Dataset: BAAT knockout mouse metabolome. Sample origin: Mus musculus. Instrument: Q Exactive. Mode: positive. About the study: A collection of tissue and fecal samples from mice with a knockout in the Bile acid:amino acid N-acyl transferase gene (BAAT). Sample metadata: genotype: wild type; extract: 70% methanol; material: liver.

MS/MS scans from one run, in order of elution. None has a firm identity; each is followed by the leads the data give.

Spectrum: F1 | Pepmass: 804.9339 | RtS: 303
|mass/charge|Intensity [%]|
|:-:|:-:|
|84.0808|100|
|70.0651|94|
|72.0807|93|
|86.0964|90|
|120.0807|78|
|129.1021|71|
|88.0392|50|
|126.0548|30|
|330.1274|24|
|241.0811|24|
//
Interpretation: By mass alone: 126.0548 C6H8NO2+, 88.0392 C3H6NO2+, 86.0964 C5H12N+, 84.0808 C5H10N+, 72.0807 C4H10N+, 70.0651 C4H8N+. Possible markers: 86.0964 (leucine or isoleucine immonium), 84.0808 (lysine or pipecolate immonium), 70.0651 (proline immonium).

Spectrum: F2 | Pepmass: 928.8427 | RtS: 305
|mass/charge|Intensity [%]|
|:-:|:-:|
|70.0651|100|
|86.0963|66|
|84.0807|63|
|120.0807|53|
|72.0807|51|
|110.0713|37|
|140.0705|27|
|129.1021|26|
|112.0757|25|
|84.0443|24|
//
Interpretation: By mass alone: 140.0705 C7H10NO2+, 112.0757 C6H10NO+, 110.0713 C5H8N3+, 86.0963 C5H12N+, 84.0807 C5H10N+, 84.0443 C4H6NO+, 72.0807 C4H10N+, 70.0651 C4H8N+. Possible markers: 110.0713 (histidine immonium), 86.0963 (leucine or isoleucine immonium), 84.0807 (lysine or pipecolate immonium).

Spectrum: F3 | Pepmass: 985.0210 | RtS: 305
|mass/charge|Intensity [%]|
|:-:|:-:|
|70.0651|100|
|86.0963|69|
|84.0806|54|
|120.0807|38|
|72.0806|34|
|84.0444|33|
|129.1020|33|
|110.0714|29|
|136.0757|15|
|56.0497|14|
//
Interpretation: By mass alone: 136.0757 C8H10NO+, 110.0714 C5H8N3+, 86.0963 C5H12N+, 84.0806 C5H10N+, 84.0444 C4H6NO+, 72.0806 C4H10N+, 70.0651 C4H8N+, 56.0497 C3H6N+. Possible markers: 110.0714 (histidine immonium), 86.0963 (leucine or isoleucine immonium), 84.0806 (lysine or pipecolate immonium).

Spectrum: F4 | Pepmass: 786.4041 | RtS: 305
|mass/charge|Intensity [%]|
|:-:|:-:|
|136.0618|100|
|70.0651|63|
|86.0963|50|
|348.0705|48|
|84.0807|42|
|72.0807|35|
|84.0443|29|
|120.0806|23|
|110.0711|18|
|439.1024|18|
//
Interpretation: By mass alone: 136.0618 C5H6N5+, 110.0711 C5H8N3+, 86.0963 C5H12N+, 84.0807 C5H10N+, 84.0443 C4H6NO+, 72.0807 C4H10N+, 70.0651 C4H8N+. Possible markers: 136.0618 (protonated adenine), 110.0711 (histidine immonium), 84.0807 (lysine or pipecolate immonium).

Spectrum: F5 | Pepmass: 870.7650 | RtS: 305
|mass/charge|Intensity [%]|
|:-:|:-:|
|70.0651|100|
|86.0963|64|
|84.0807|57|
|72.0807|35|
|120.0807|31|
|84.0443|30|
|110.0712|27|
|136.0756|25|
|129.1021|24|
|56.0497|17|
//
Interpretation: By mass alone: 136.0756 C8H10NO+, 110.0712 C5H8N3+, 86.0963 C5H12N+, 84.0807 C5H10N+, 84.0443 C4H6NO+, 72.0807 C4H10N+, 70.0651 C4H8N+, 56.0497 C3H6N+. Possible markers: 136.0756 (tyrosine immonium), 110.0712 (histidine immonium), 86.0963 (leucine or isoleucine immonium).

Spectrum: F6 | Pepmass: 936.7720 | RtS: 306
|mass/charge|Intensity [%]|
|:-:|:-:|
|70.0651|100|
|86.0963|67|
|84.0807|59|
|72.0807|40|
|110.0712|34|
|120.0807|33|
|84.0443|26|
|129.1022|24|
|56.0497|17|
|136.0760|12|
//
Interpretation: By mass alone: 136.0760 C8H10NO+, 110.0712 C5H8N3+, 86.0963 C5H12N+, 84.0807 C5H10N+, 84.0443 C4H6NO+, 72.0807 C4H10N+, 70.0651 C4H8N+, 56.0497 C3H6N+. Possible markers: 110.0712 (histidine immonium), 86.0963 (leucine or isoleucine immonium), 84.0807 (lysine or pipecolate immonium).

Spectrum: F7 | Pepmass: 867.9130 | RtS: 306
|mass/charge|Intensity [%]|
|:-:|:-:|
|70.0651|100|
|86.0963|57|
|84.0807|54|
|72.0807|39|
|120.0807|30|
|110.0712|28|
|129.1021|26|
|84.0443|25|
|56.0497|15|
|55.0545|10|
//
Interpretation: By mass alone: 110.0712 C5H8N3+, 86.0963 C5H12N+, 84.0807 C5H10N+, 84.0443 C4H6NO+, 72.0807 C4H10N+, 70.0651 C4H8N+, 56.0497 C3H6N+, 55.0545 C4H7+. Possible markers: 110.0712 (histidine immonium), 86.0963 (leucine or isoleucine immonium), 84.0807 (lysine or pipecolate immonium).

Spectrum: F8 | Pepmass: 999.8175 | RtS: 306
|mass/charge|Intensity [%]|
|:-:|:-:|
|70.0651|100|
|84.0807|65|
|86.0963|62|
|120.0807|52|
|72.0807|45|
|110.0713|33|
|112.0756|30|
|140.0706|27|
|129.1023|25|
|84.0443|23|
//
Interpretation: By mass alone: 140.0706 C7H10NO2+, 112.0756 C6H10NO+, 110.0713 C5H8N3+, 86.0963 C5H12N+, 84.0807 C5H10N+, 84.0443 C4H6NO+, 72.0807 C4H10N+, 70.0651 C4H8N+. Possible markers: 110.0713 (histidine immonium), 86.0963 (leucine or isoleucine immonium), 84.0807 (lysine or pipecolate immonium).

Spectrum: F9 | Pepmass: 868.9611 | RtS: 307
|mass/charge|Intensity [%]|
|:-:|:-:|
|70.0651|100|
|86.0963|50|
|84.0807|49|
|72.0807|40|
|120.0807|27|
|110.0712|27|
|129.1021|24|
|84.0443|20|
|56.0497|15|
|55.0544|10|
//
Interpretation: By mass alone: 110.0712 C5H8N3+, 86.0963 C5H12N+, 84.0807 C5H10N+, 84.0443 C4H6NO+, 72.0807 C4H10N+, 70.0651 C4H8N+, 56.0497 C3H6N+, 55.0544 C4H7+. Possible markers: 110.0712 (histidine immonium), 86.0963 (leucine or isoleucine immonium), 84.0807 (lysine or pipecolate immonium).

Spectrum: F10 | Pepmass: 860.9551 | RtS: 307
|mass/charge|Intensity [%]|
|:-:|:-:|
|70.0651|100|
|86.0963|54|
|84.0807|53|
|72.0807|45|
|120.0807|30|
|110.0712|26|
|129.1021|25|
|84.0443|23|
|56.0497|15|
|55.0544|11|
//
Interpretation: By mass alone: 110.0712 C5H8N3+, 86.0963 C5H12N+, 84.0807 C5H10N+, 84.0443 C4H6NO+, 72.0807 C4H10N+, 70.0651 C4H8N+, 56.0497 C3H6N+, 55.0544 C4H7+. Possible markers: 110.0712 (histidine immonium), 86.0963 (leucine or isoleucine immonium), 84.0807 (lysine or pipecolate immonium).

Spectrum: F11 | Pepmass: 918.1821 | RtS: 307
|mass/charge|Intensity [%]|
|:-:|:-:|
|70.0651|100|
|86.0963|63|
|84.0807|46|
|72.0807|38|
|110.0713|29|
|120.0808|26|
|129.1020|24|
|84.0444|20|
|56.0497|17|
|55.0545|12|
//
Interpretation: By mass alone: 110.0713 C5H8N3+, 86.0963 C5H12N+, 84.0807 C5H10N+, 84.0444 C4H6NO+, 72.0807 C4H10N+, 70.0651 C4H8N+, 56.0497 C3H6N+, 55.0545 C4H7+. Possible markers: 110.0713 (histidine immonium), 86.0963 (leucine or isoleucine immonium), 84.0807 (lysine or pipecolate immonium).

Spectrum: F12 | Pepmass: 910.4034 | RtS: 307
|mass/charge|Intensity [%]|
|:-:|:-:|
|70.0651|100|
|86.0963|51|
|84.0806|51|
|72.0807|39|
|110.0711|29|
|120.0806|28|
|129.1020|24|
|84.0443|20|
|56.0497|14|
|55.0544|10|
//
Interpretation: By mass alone: 110.0711 C5H8N3+, 86.0963 C5H12N+, 84.0806 C5H10N+, 84.0443 C4H6NO+, 72.0807 C4H10N+, 70.0651 C4H8N+, 56.0497 C3H6N+, 55.0544 C4H7+. Possible markers: 110.0711 (histidine immonium), 86.0963 (leucine or isoleucine immonium), 84.0806 (lysine or pipecolate immonium).

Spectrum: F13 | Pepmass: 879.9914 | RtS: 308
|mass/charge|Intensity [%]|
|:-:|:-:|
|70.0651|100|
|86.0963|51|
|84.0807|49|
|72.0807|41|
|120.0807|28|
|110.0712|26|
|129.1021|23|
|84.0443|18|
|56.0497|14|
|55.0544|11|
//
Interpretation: By mass alone: 110.0712 C5H8N3+, 86.0963 C5H12N+, 84.0807 C5H10N+, 84.0443 C4H6NO+, 72.0807 C4H10N+, 70.0651 C4H8N+, 56.0497 C3H6N+, 55.0544 C4H7+. Possible markers: 110.0712 (histidine immonium), 86.0963 (leucine or isoleucine immonium), 84.0807 (lysine or pipecolate immonium).

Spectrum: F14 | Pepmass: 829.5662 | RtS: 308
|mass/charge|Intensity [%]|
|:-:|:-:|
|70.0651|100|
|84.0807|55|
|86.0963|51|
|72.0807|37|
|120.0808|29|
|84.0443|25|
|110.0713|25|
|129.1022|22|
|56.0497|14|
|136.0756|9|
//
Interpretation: By mass alone: 136.0756 C8H10NO+, 110.0713 C5H8N3+, 86.0963 C5H12N+, 84.0807 C5H10N+, 84.0443 C4H6NO+, 72.0807 C4H10N+, 70.0651 C4H8N+, 56.0497 C3H6N+. Possible markers: 110.0713 (histidine immonium), 86.0963 (leucine or isoleucine immonium), 84.0807 (lysine or pipecolate immonium).

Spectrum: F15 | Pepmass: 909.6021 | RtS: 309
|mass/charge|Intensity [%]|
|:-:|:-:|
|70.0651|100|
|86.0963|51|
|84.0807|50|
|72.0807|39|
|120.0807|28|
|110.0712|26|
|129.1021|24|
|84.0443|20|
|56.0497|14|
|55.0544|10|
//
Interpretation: By mass alone: 110.0712 C5H8N3+, 86.0963 C5H12N+, 84.0807 C5H10N+, 84.0443 C4H6NO+, 72.0807 C4H10N+, 70.0651 C4H8N+, 56.0497 C3H6N+, 55.0544 C4H7+. Possible markers: 110.0712 (histidine immonium), 86.0963 (leucine or isoleucine immonium), 84.0807 (lysine or pipecolate immonium).

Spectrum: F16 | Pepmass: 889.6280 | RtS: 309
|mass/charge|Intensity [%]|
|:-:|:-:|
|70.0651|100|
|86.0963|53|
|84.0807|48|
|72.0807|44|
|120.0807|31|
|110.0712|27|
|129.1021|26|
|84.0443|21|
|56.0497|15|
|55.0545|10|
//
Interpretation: By mass alone: 110.0712 C5H8N3+, 86.0963 C5H12N+, 84.0807 C5H10N+, 84.0443 C4H6NO+, 72.0807 C4H10N+, 70.0651 C4H8N+, 56.0497 C3H6N+, 55.0545 C4H7+. Possible markers: 110.0712 (histidine immonium), 86.0963 (leucine or isoleucine immonium), 84.0807 (lysine or pipecolate immonium).

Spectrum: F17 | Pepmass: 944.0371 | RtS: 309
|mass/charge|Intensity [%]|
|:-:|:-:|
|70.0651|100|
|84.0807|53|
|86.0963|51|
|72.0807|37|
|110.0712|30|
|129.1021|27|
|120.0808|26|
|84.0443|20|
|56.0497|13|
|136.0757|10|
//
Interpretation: By mass alone: 136.0757 C8H10NO+, 110.0712 C5H8N3+, 86.0963 C5H12N+, 84.0807 C5H10N+, 84.0443 C4H6NO+, 72.0807 C4H10N+, 70.0651 C4H8N+, 56.0497 C3H6N+. Possible markers: 110.0712 (histidine immonium), 86.0963 (leucine or isoleucine immonium), 84.0807 (lysine or pipecolate immonium).

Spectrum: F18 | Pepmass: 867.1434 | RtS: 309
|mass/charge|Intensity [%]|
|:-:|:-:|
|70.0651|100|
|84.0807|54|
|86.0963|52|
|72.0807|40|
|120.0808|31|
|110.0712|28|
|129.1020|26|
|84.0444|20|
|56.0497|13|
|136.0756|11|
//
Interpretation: By mass alone: 136.0756 C8H10NO+, 110.0712 C5H8N3+, 86.0963 C5H12N+, 84.0807 C5H10N+, 84.0444 C4H6NO+, 72.0807 C4H10N+, 70.0651 C4H8N+, 56.0497 C3H6N+. Possible markers: 110.0712 (histidine immonium), 86.0963 (leucine or isoleucine immonium), 84.0807 (lysine or pipecolate immonium).

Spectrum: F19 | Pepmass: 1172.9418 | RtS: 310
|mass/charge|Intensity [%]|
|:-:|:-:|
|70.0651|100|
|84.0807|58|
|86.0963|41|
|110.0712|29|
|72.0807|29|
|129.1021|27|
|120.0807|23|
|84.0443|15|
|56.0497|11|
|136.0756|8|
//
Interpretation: By mass alone: 136.0756 C8H10NO+, 110.0712 C5H8N3+, 86.0963 C5H12N+, 84.0807 C5H10N+, 84.0443 C4H6NO+, 72.0807 C4H10N+, 70.0651 C4H8N+, 56.0497 C3H6N+. Possible markers: 110.0712 (histidine immonium), 86.0963 (leucine or isoleucine immonium), 84.0807 (lysine or pipecolate immonium).

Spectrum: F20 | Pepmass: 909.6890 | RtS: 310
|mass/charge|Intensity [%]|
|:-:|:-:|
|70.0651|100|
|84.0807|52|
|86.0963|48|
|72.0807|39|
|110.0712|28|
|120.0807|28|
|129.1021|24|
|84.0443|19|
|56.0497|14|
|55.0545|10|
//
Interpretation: By mass alone: 110.0712 C5H8N3+, 86.0963 C5H12N+, 84.0807 C5H10N+, 84.0443 C4H6NO+, 72.0807 C4H10N+, 70.0651 C4H8N+, 56.0497 C3H6N+, 55.0545 C4H7+. Possible markers: 110.0712 (histidine immonium), 86.0963 (leucine or isoleucine immonium), 84.0807 (lysine or pipecolate immonium).

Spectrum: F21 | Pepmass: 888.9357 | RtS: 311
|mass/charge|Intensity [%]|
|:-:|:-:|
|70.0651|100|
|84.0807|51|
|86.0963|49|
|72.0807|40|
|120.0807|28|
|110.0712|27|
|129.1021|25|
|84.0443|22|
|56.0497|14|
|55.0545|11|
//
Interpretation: By mass alone: 110.0712 C5H8N3+, 86.0963 C5H12N+, 84.0807 C5H10N+, 84.0443 C4H6NO+, 72.0807 C4H10N+, 70.0651 C4H8N+, 56.0497 C3H6N+, 55.0545 C4H7+. Possible markers: 110.0712 (histidine immonium), 86.0963 (leucine or isoleucine immonium), 84.0807 (lysine or pipecolate immonium).

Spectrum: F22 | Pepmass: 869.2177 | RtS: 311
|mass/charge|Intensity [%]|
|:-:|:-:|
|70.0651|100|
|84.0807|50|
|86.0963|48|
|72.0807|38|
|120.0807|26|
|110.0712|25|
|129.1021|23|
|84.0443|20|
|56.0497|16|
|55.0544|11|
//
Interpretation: By mass alone: 110.0712 C5H8N3+, 86.0963 C5H12N+, 84.0807 C5H10N+, 84.0443 C4H6NO+, 72.0807 C4H10N+, 70.0651 C4H8N+, 56.0497 C3H6N+, 55.0544 C4H7+. Possible markers: 110.0712 (histidine immonium), 86.0963 (leucine or isoleucine immonium), 84.0807 (lysine or pipecolate immonium).

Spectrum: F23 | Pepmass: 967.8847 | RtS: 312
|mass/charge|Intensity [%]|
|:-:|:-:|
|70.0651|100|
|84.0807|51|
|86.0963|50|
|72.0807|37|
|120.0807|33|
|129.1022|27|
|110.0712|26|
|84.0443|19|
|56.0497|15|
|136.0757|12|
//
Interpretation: By mass alone: 136.0757 C8H10NO+, 110.0712 C5H8N3+, 86.0963 C5H12N+, 84.0807 C5H10N+, 84.0443 C4H6NO+, 72.0807 C4H10N+, 70.0651 C4H8N+, 56.0497 C3H6N+. Possible markers: 110.0712 (histidine immonium), 86.0963 (leucine or isoleucine immonium), 84.0807 (lysine or pipecolate immonium).

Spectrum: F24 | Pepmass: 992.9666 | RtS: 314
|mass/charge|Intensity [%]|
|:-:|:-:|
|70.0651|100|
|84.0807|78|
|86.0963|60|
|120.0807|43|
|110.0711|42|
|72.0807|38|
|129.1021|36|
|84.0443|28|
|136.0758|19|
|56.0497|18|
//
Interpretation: By mass alone: 136.0758 C8H10NO+, 110.0711 C5H8N3+, 86.0963 C5H12N+, 84.0807 C5H10N+, 84.0443 C4H6NO+, 72.0807 C4H10N+, 70.0651 C4H8N+, 56.0497 C3H6N+. Possible markers: 136.0758 (tyrosine immonium), 110.0711 (histidine immonium), 86.0963 (leucine or isoleucine immonium).

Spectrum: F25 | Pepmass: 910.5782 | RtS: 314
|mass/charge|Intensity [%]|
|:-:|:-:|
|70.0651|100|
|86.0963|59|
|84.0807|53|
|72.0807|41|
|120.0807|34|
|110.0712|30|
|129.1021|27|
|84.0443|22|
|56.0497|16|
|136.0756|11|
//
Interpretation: By mass alone: 136.0756 C8H10NO+, 110.0712 C5H8N3+, 86.0963 C5H12N+, 84.0807 C5H10N+, 84.0443 C4H6NO+, 72.0807 C4H10N+, 70.0651 C4H8N+, 56.0497 C3H6N+. Possible markers: 110.0712 (histidine immonium), 86.0963 (leucine or isoleucine immonium), 84.0807 (lysine or pipecolate immonium).

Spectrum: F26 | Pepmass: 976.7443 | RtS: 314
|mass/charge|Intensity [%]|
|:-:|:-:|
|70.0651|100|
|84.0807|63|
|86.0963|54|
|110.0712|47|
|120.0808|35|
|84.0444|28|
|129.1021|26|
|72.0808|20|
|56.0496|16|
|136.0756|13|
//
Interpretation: By mass alone: 136.0756 C8H10NO+, 110.0712 C5H8N3+, 86.0963 C5H12N+, 84.0807 C5H10N+, 84.0444 C4H6NO+, 72.0808 C4H10N+, 70.0651 C4H8N+, 56.0496 C3H6N+. Possible markers: 110.0712 (histidine immonium), 86.0963 (leucine or isoleucine immonium), 84.0807 (lysine or pipecolate immonium).

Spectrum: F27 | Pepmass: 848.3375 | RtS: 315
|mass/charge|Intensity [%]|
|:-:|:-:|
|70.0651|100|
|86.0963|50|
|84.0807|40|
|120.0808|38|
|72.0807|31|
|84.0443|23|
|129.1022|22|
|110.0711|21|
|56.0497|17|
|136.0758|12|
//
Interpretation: By mass alone: 136.0758 C8H10NO+, 110.0711 C5H8N3+, 86.0963 C5H12N+, 84.0807 C5H10N+, 84.0443 C4H6NO+, 72.0807 C4H10N+, 70.0651 C4H8N+, 56.0497 C3H6N+. Possible markers: 110.0711 (histidine immonium), 86.0963 (leucine or isoleucine immonium), 84.0807 (lysine or pipecolate immonium).

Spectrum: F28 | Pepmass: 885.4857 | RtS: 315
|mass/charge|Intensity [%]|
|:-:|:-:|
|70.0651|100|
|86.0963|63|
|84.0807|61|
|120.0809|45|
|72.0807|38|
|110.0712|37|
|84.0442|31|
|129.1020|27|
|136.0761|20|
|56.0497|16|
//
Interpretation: By mass alone: 136.0761 C8H10NO+, 110.0712 C5H8N3+, 86.0963 C5H12N+, 84.0807 C5H10N+, 84.0442 C4H6NO+, 72.0807 C4H10N+, 70.0651 C4H8N+, 56.0497 C3H6N+. Possible markers: 136.0761 (tyrosine immonium), 110.0712 (histidine immonium), 86.0963 (leucine or isoleucine immonium).

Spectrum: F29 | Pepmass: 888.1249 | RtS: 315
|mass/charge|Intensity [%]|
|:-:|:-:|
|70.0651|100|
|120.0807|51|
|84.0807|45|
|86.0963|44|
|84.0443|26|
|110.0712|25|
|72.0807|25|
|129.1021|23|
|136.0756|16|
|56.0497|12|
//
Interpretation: By mass alone: 136.0756 C8H10NO+, 110.0712 C5H8N3+, 86.0963 C5H12N+, 84.0807 C5H10N+, 84.0443 C4H6NO+, 72.0807 C4H10N+, 70.0651 C4H8N+, 56.0497 C3H6N+. Possible markers: 136.0756 (tyrosine immonium), 110.0712 (histidine immonium), 86.0963 (leucine or isoleucine immonium).

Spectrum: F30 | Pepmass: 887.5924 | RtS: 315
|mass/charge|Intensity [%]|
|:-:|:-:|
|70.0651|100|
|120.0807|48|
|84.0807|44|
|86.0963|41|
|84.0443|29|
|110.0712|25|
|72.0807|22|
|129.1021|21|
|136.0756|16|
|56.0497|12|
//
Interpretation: By mass alone: 136.0756 C8H10NO+, 110.0712 C5H8N3+, 86.0963 C5H12N+, 84.0807 C5H10N+, 84.0443 C4H6NO+, 72.0807 C4H10N+, 70.0651 C4H8N+, 56.0497 C3H6N+. Possible markers: 136.0756 (tyrosine immonium), 110.0712 (histidine immonium), 86.0963 (leucine or isoleucine immonium).
